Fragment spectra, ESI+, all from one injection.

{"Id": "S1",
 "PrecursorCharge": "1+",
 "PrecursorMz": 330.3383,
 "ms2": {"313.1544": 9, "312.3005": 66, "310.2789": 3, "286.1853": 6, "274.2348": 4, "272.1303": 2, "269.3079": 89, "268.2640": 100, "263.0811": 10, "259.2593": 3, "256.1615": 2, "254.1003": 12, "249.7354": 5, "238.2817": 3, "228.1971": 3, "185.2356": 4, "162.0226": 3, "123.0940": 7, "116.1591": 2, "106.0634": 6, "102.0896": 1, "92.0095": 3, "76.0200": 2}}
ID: Ion formula C20H44NO2+; adduct and structure open. tR 12.3 min.

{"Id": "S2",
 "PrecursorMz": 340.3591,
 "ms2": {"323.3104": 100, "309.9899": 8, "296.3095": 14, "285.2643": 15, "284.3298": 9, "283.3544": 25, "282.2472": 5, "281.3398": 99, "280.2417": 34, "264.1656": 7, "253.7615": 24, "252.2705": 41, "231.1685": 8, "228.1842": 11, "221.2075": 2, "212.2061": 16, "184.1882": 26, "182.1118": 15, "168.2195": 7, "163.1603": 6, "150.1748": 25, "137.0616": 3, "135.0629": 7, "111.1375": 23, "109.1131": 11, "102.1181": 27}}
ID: Tentative composition C22H46NO+. This scan alone may not settle the call. Some main peaks are unassigned, so the spectrum may be mixed. tR 12.3 min.

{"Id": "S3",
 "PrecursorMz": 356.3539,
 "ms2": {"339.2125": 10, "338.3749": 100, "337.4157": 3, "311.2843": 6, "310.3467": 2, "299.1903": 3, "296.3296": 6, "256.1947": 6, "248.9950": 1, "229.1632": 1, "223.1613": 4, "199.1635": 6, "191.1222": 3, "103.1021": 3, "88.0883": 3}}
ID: Ion formula C22H46NO2+; adduct and structure open. Some main peaks are unassigned, so the spectrum may be mixed. tR 11.9 min.

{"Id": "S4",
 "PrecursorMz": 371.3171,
 "ms2": {"350.9391": 3, "234.9188": 3, "217.0478": 3, "147.0661": [36, "C6H11O4+"], "141.8928": 2, "134.1755": 3, "129.0553": [100, "C6H9O3+"], "128.9540": 3, "111.0446": [76, "C6H7O2+"], "101.0601": [26, "C5H9O2+"], "100.0080": 3}}
ID: [M+H]+ of C22H42O4, probably Di(2-ethylhexyl) adipate, CCCCC(CC)COC(=O)CCCCC(=O)OCC(CC)CCCC. Likely class: Fatty Acyls. Estimated probability 0.75. tR 12.2 min.
Chance of each structure for C22H42O4 [M+H]+: Di(2-ethylhexyl) adipate, CCCCC(CC)COC(=O)CCCCC(=O)OCC(CC)CCCC, p=75% | Dioctyl adipate, CCCCCCCCOC(=O)CCCCC(=O)OCCCCCCCC, p=7% | other, p=18%

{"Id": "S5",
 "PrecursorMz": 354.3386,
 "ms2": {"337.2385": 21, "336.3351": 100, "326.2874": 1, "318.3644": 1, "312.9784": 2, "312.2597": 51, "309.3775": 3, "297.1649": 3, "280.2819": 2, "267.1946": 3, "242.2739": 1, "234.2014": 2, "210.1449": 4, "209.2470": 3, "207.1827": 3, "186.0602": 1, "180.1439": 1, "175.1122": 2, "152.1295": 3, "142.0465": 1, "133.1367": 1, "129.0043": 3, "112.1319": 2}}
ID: Ion formula C22H44NO2+; adduct and structure open. This scan alone may not settle the call. Some main peaks are unassigned, so the spectrum may be mixed. tR 11.9 min.

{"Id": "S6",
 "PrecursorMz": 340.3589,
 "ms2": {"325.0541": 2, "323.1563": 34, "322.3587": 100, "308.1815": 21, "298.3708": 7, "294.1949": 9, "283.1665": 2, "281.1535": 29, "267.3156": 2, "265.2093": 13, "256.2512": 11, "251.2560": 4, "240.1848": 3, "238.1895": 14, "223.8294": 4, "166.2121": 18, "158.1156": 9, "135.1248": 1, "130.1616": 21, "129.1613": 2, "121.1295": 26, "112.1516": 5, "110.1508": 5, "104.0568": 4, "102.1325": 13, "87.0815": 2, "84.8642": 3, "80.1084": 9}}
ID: Tentative composition C22H46NO+. This scan alone may not settle the call. Some main peaks are unassigned, so the spectrum may be mixed. tR 11.8 min.

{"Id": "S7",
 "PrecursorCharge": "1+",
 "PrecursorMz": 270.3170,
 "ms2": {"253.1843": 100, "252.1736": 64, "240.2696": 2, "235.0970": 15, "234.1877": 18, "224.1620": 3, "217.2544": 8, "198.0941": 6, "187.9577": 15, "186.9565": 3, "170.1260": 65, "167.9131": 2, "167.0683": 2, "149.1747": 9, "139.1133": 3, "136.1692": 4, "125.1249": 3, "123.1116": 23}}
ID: Tentative composition C18H40N+. Some main peaks are unassigned, so the spectrum may be mixed. tR 12.3 min.

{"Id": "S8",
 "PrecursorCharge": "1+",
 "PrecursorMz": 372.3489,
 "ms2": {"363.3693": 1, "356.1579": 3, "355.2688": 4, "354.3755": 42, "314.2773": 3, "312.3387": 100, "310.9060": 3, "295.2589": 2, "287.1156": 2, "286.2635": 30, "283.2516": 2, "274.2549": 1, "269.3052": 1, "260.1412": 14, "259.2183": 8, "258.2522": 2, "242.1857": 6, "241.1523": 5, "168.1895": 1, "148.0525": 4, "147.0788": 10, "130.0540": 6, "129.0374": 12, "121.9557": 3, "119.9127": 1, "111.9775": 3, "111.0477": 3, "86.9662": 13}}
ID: Tentative composition C22H46NO3+. tR 12.0 min.

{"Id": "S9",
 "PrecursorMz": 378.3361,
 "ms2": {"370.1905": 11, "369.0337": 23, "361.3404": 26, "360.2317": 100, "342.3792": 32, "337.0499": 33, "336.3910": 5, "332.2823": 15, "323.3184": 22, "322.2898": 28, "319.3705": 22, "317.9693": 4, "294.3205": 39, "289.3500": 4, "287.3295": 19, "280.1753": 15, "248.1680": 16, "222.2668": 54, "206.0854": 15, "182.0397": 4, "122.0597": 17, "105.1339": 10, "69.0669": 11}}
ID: Ion formula C22H45NNaO2+; adduct and structure open. Another ion of the same compound would help confirm this. Some main peaks are unassigned, so the spectrum may be mixed. tR 12.2 min.

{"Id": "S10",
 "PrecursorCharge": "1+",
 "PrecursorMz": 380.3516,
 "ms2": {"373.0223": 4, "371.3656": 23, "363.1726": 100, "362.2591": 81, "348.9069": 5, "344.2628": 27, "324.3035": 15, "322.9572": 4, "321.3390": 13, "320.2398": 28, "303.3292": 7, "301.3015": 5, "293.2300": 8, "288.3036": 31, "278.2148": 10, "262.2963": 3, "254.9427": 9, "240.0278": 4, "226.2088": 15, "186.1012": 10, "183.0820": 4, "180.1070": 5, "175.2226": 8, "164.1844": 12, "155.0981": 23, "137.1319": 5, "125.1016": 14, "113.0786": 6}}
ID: Tentative composition C22H47NNaO2+. Another ion of the same compound would help confirm this. Some main peaks are unassigned, so the spectrum may be mixed. tR 11.8 min.

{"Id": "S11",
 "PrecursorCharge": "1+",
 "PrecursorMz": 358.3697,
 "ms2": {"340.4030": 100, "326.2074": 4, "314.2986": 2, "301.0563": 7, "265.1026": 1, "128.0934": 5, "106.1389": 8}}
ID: Ion formula C22H48NO2+; adduct and structure open. Some main peaks are unassigned, so the spectrum may be mixed. tR 12.2 min.

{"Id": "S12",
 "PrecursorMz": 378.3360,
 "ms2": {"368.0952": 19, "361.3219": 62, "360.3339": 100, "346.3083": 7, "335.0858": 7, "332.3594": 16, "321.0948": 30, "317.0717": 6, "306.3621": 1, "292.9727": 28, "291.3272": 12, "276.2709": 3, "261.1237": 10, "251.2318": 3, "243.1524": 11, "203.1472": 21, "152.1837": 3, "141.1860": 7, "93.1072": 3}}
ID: Tentative composition C22H45NNaO2+. Another ion of the same compound would help confirm this. Some main peaks are unassigned, so the spectrum may be mixed. tR 12.0 min.

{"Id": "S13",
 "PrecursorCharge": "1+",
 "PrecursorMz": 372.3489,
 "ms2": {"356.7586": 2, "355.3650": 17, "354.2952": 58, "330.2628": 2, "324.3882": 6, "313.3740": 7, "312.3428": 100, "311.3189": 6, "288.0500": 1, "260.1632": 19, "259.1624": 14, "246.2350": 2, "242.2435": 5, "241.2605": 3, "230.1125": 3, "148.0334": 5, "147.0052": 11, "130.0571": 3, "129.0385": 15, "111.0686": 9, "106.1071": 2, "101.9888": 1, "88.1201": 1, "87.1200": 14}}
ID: Ion formula C22H46NO3+; adduct and structure open. This scan alone may not settle the call. Some main peaks are unassigned, so the spectrum may be mixed. tR 11.8 min.

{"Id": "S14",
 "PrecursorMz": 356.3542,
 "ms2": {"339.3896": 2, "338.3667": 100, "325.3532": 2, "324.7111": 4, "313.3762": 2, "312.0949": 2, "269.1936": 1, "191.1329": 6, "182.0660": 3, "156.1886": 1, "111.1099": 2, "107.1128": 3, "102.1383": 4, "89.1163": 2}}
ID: Tentative composition C22H46NO2+. Some main peaks are unassigned, so the spectrum may be mixed. tR 12.2 min.

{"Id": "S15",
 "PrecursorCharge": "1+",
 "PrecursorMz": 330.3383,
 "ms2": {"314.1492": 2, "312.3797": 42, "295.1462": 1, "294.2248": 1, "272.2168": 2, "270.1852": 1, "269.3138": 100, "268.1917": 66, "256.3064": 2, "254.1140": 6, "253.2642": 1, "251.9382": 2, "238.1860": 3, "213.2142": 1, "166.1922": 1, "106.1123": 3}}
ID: Tentative composition C20H44NO2+. Some main peaks are unassigned, so the spectrum may be mixed. tR 11.9 min.

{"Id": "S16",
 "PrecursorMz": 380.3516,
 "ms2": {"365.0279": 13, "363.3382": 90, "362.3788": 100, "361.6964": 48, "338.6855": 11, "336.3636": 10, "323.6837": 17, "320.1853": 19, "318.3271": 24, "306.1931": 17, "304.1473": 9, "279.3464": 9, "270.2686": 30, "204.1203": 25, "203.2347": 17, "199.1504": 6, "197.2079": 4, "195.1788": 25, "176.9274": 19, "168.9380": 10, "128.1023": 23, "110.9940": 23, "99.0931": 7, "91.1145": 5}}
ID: Tentative composition C22H47NNaO2+. Another ion of the same compound would help confirm this. Some main peaks are unassigned, so the spectrum may be mixed. tR 12.0 min.

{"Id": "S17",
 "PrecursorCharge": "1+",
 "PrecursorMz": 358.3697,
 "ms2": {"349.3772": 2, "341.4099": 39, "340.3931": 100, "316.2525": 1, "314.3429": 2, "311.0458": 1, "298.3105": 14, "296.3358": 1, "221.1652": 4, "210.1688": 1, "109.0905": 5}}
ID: Ion formula C22H48NO2+; adduct and structure open. This scan alone may not settle the call. Some main peaks are unassigned, so the spectrum may be mixed. tR 12.1 min.

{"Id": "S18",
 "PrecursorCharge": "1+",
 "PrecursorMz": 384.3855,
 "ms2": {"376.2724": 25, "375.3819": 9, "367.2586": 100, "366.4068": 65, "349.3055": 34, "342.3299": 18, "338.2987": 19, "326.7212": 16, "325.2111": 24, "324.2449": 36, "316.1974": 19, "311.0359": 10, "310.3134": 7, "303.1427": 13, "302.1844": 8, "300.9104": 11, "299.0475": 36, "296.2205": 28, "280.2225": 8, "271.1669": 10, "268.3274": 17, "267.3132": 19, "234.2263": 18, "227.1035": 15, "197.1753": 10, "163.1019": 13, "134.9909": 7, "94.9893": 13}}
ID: Tentative composition C24H50NO2+. Some main peaks are unassigned, so the spectrum may be mixed. tR 12.2 min.

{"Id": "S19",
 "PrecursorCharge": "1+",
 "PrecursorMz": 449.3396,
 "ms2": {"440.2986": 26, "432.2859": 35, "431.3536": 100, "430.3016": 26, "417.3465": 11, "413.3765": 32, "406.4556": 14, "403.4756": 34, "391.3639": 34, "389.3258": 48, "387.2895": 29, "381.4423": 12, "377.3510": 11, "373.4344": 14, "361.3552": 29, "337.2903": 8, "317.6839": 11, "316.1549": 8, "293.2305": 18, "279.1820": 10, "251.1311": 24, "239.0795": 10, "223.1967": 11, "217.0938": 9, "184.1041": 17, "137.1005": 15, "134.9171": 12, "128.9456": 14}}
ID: Tentative composition C26H45N2O4+. This scan alone may not settle the call. Some main peaks are unassigned, so the spectrum may be mixed. tR 12.1 min.

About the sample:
Organism: Homo sapiens
Acquired on: LTQ Orbitrap Velos
Preparation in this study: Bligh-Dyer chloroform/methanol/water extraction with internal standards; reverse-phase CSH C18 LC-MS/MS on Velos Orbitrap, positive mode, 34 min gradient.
Treatment: viral protein NSP11 plasmid
Material: cells
Strain: HEK293T
Time: 48 h
Study: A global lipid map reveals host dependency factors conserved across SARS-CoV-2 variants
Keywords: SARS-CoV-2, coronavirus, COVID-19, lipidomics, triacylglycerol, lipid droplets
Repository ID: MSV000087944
